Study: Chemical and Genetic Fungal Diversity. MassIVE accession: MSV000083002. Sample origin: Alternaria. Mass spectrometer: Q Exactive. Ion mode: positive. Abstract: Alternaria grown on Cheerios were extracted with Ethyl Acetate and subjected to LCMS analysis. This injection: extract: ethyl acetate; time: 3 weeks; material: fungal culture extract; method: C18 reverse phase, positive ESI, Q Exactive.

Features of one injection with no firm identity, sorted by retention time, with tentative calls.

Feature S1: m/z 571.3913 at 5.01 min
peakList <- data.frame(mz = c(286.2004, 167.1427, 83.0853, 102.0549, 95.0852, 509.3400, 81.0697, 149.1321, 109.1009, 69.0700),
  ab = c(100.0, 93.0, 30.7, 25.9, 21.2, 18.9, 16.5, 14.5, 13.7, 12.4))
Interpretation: The ion at 286.2004 would be the monomer if this is a proton-bound dimer. By mass alone: 167.1427 C11H19O+, 149.1321 C11H17+, 109.1009 C8H13+, 102.0549 C4H8NO2+, 95.0852 C7H11+, 83.0853 C6H11+, 81.0697 C6H9+, 69.0700 C5H9+.

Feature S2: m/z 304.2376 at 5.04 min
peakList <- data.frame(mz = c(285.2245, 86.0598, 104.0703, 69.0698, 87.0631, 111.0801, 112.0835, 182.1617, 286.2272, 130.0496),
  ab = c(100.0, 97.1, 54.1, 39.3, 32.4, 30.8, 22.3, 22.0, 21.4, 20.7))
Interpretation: By mass alone: 111.0801 C7H11O+, 104.0703 C4H10NO2+, 86.0598 C4H8NO+, 69.0698 C5H9+.

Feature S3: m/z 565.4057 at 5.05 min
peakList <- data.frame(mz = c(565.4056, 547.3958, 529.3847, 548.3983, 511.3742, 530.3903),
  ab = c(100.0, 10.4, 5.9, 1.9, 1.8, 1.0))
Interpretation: Losses from the precursor: H2O to 547.3958, 2 H2O to 529.3847, 3 H2O to 511.3742.
